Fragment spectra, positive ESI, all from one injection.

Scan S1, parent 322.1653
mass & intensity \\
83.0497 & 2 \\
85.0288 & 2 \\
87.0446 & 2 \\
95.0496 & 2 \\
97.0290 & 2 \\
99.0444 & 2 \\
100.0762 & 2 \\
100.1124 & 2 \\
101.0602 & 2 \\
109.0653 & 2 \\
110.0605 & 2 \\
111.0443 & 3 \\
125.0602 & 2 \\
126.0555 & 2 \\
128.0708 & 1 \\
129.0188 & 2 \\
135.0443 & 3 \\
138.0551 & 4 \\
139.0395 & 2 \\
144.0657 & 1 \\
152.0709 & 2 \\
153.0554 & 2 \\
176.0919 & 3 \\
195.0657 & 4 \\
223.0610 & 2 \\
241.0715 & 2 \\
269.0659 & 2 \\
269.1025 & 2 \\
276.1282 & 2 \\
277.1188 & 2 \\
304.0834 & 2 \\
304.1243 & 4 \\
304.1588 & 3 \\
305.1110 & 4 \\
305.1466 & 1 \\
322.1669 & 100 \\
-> Tentative composition C17H24NO5+. This scan alone may not settle the call. RT 1.2 min.
Peaks: 322.1669 = C17H24NO5+ precursor; 223.0610 = C11H11O5+ (loss of C6H13N); 195.0657 = C10H11O4+; 176.0919 = C7H14NO4+; 153.0554 = C8H9O3+; 152.0709 = C8H10NO2+; 144.0657 = C6H10NO3+; 139.0395 = C7H7O3+; 138.0551 = C7H8NO2+; 135.0443 = C8H7O2+; 129.0188 = C5H5O4+; 128.0708 = C6H10NO2+; 126.0555 = C6H8NO2+; 125.0602 = C7H9O2+; 111.0443 = C6H7O2+; 110.0605 = C6H8NO+; 109.0653 = C7H9O+; 101.0602 = C5H9O2+; 100.1124 = C6H14N+; 100.0762 = C5H10NO+; 99.0444 = C5H7O2+; 97.0290 = C5H5O2+; 95.0496 = C6H7O+; 87.0446 = C4H7O2+; 85.0288 = C4H5O2+; 83.0497 = C5H7O+

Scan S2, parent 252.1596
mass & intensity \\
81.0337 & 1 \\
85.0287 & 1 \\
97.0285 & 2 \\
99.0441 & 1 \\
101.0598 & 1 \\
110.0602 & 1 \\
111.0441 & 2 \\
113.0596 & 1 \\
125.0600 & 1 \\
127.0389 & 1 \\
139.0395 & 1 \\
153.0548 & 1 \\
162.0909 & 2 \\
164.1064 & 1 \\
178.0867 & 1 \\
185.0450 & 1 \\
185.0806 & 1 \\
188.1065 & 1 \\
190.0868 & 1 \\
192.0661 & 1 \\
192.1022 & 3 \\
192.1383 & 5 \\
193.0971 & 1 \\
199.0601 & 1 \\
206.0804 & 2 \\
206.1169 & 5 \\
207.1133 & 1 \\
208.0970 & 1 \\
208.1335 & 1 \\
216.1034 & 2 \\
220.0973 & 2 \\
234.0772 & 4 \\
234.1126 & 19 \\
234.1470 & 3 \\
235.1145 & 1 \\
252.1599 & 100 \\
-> Tentative composition C14H22NO3+. RT 1.2 min.

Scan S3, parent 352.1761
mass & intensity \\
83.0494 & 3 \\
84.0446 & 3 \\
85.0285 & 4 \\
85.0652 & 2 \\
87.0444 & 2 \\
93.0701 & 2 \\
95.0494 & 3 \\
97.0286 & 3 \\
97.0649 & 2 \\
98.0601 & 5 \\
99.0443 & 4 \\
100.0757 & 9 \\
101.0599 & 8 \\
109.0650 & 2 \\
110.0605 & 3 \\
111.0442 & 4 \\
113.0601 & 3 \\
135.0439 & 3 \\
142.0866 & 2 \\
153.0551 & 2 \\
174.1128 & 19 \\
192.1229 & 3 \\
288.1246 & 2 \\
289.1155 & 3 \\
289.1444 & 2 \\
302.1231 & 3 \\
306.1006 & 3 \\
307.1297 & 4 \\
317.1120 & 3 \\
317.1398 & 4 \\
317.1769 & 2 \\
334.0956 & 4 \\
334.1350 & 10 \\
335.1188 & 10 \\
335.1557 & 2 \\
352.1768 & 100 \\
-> Losses from the precursor: H2O + NH3 to 317.1398. Fragments with one fitting formula: 174.1128 C8H16NO3+, 153.0551 C8H9O3+, 142.0866 C7H12NO2+, 113.0601 C6H9O2+, 111.0442 C6H7O2+, 110.0605 C6H8NO+, 109.0650 C7H9O+, 101.0599 C5H9O2+, 100.0757 C5H10NO+, 99.0443 C5H7O2+, 98.0601 C5H8NO+, 97.0649 C6H9O+, 97.0286 C5H5O2+, 95.0494 C6H7O+, 93.0701 C7H9+, 87.0444 C4H7O2+, 85.0652 C5H9O+, 85.0285 C4H5O2+, 84.0446 C4H6NO+, 83.0494 C5H7O+. RT 1.4 min.

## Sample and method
Source given for the study: environmental samples
MS platform: Q Exactive
Study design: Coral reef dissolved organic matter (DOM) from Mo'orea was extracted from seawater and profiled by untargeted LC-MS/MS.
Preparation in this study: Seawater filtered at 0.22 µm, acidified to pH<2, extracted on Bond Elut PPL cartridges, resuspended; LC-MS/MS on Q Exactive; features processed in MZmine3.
Method: Q Exactive LC-MS/MS, PPL extract
Setting: coral reef, Mo'orea
Material: seawater DOM (PPL extract)
Data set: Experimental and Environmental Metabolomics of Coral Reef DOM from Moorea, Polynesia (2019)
